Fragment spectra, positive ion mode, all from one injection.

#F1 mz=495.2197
{121.0656, 999}
{145.0627, 342} <C10H9O+>
{147.0825, 292} <C7H12FO2+>
{159.0818, 292}
{205.0680, 285}
{209.0935, 402} <C15H13O+>
{223.1114, 561}
{235.1133, 629}
{236.1154, 283}
{249.1303, 480}
{251.1039, 351} <C17H15O2+>
{261.1259, 344}
{263.1453, 300}
{273.1299, 274}
{276.1135, 475}
{277.1209, 454}
{279.1394, 370}
{357.1517, 276}
Assignment: [M+H]+ of C26H32F2O7, probably fluocinonide, CC(=O)OCC(=O)C12OC(C)(C)OC1CC1C3CC(F)C4=CC(=O)C=CC4(C)C3(F)C(O)CC12C. Likely class: Steroids and steroid derivatives. tR 5.1 min.
Structure candidates for C26H32F2O7 [M+H]+, most likely first: fluocinonide, CC(=O)OCC(=O)C12OC(C)(C)OC1CC1C3CC(F)C4=CC(=O)C=CC4(C)C3(F)C(O)CC12C (0.74); CCCC1OC2CC3C4CC(F)C5=CC(=O)C=CC5(C)C4(F)C(O)CC3(C)C2(C(=O)COC=O)O1 (0.06); none of these (0.20)

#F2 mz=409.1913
{135.0948, 54}
{161.1088, 92} <C10H13N2+>
{185.0557, 55} <C10H10NaO2+>
{205.0954, 66}
{207.1115, 55}
{211.0719, 253} <C12H12NaO2+>
{233.0904, 62} <C15H14NaO+>
{239.0990, 56}
{251.1032, 715}
{266.1169, 170}
{268.1287, 999} <C15H19NNaO2+>
{269.1307, 82}
{270.1413, 74}
{282.0558, 78}
{293.1220, 71} <C16H18N2NaO2+>
{310.0859, 767} <C19H13NNaO2+ (loss of C6H13N)>
{311.0922, 204}
{312.0853, 121}
Assignment: Best ion formula, uncertain: C25H26N2NaO2+. This ion alone may not settle the call. tR 3.6 min.

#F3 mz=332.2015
{69.0996, 99}
{71.0070, 82}
{91.0560, 576}
{96.1018, 95}
{127.0576, 107}
{145.0655, 113} <C10H9O+>
{155.0504, 138} <C11H7O+ (piece *C(=O)c1ccc2ccccc2c1)>
{162.0440, 95}
{162.0849, 70}
{162.1284, 999} <C11H16N+ (piece *CN(Cc1ccccc1)C(C)C)>
{162.1751, 72}
{162.8053, 39}
{163.1315, 173}
{202.1060, 90}
{228.0034, 70}
{241.9536, 111}
{328.2339, 80}
Assignment: [M+H]+ of C23H25NO, probably CC(C)N(CCC(=O)c1ccc2ccccc2c1)Cc1ccccc1. Likely class: Naphthalenes. tR 4.3 min.
Structure candidates for C23H25NO [M+H]+, most likely first: CC(C)N(CCC(=O)c1ccc2ccccc2c1)Cc1ccccc1 (0.84); none of these (0.16)

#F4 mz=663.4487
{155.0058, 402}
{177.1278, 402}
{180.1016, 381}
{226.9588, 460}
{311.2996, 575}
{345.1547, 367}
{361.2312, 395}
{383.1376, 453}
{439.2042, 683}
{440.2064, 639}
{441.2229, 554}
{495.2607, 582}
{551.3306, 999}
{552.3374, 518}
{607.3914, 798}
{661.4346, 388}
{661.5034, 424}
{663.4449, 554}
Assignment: Tentatively Tris(2,4-di-tert-butylphenyl)phosphate, CC(C)(C)c1ccc(OP(=O)(Oc2ccc(C(C)(C)C)cc2C(C)(C)C)Oc2ccc(C(C)(C)C)cc2C(C)(C)C)c(C(C)(C)C)c1 or a related isomer (C42H63O4P, [M+H]+). tR 9.1 min.

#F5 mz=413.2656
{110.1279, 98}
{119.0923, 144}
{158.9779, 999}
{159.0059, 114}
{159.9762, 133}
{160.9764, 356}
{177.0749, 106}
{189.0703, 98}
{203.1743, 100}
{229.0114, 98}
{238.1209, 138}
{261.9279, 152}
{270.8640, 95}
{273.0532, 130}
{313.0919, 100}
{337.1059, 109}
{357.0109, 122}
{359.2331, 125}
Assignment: Best ion formula, uncertain: C24H38NaO4+. This ion alone may not settle the call. Much of the strong signal is not assigned to this ion. tR 5.0 min.

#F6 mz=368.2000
{206.0944, 571} <C15H12N+>
{207.0966, 251}
{212.0233, 238}
{221.1097, 510}
{232.0775, 234}
{233.1177, 226} <C14H17O3+>
{234.0828, 374}
{235.0873, 337} <C15H11N2O+>
{244.9660, 226}
{249.1036, 999} <C16H13N2O+>
{250.1115, 613}
{251.1178, 300}
{252.0809, 567}
{252.1246, 288}
{259.0818, 230}
{265.0983, 826} <C16H13N2O2+>
{277.0984, 304}
{278.0950, 300}
Assignment: Composition C21H26N3O3+; not identified further. This scan alone may not settle the call. tR 3.8 min.

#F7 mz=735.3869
{109.8525, 53}
{129.1053, 54}
{146.0694, 73} <C8H8N3+>
{152.0124, 51}
{186.7867, 59}
{217.2104, 51} <C9H25N6+>
{269.7451, 53}
{280.1368, 57}
{294.0259, 55}
{337.0075, 50}
{366.2154, 50}
{368.1960, 999}
{369.1980, 338}
{370.2014, 149}
{390.1854, 74}
{433.9750, 53}
{465.8472, 51}
{643.7723, 51}
Assignment: Likely formula C21H25N3O3 ([2M+H]+, ion C42H51N6O6+). This ion alone may not settle the call. tR 3.9 min.

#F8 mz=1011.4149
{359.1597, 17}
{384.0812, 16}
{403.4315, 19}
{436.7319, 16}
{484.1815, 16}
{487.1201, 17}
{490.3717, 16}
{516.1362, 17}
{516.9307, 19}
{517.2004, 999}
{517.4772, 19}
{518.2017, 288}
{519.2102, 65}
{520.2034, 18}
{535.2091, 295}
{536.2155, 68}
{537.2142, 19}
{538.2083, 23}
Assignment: Tentatively fluocinonide, CC(=O)OCC(=O)C12OC(C)(C)OC1CC1C3CC(F)C4=CC(=O)C=CC4(C)C3(F)C(O)CC12C (C26H32F2O7, [2M+Na]+). Likely class: Steroids and steroid derivatives. This ion alone may not settle the call. tR 5.2 min.

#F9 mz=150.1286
{48.3585, 177}
{75.7287, 35}
{91.0554, 999} <C7H7+ (loss of C3H9N)>
{92.0540, 239}
{150.1312, 164}
Assignment: Composition C10H16N+; not identified further. This scan alone may not settle the call. tR 2.6 min.

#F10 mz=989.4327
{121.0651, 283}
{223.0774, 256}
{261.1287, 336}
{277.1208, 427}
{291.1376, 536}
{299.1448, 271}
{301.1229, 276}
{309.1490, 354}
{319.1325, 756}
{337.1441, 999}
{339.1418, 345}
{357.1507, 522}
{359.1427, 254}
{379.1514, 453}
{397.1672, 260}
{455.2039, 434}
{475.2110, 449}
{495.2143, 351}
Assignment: Tentatively fluocinonide, CC(=O)OCC(=O)C12OC(C)(C)OC1CC1C3CC(F)C4=CC(=O)C=CC4(C)C3(F)C(O)CC12C or a related isomer (C26H32F2O7, [2M+H]+). This ion alone may not settle the call. tR 5.2 min.

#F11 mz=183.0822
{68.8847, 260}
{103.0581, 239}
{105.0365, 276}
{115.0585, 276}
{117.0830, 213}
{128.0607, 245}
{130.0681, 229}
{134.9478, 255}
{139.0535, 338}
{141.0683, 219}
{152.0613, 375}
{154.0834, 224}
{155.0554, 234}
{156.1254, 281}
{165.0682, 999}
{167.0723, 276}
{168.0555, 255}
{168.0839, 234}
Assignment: Best ion formula, uncertain: C13H11O+. Much of the strong signal is not assigned to this ion. tR 5.2 min.

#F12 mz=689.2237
{102.0665, 70}
{134.9987, 48} <C8H4Cl+>
{165.0694, 149} <C13H9+>
{165.0914, 47} <C5H14ClN4+>
{166.0725, 59}
{176.8710, 67}
{192.8437, 53}
{199.0282, 89}
{234.0172, 61}
{241.1059, 83}
{242.1129, 114}
{277.0772, 999}
{278.0854, 248}
{279.0741, 281}
{280.0807, 77}
{434.9289, 48}
{544.9275, 53}
{545.1087, 50}
Assignment: [2M+H]+ of C22H17ClN2, probably clotrimazole, Clc1ccccc1C(c1ccccc1)(c1ccccc1)n1ccnc1. Likely class: Triphenyl compounds. This ion alone may not settle the call. tR 4.4 min.

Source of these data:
MS platform: maXis
Sample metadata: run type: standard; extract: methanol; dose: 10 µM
Dataset: NIH Pharmacologically Active Library
Accession: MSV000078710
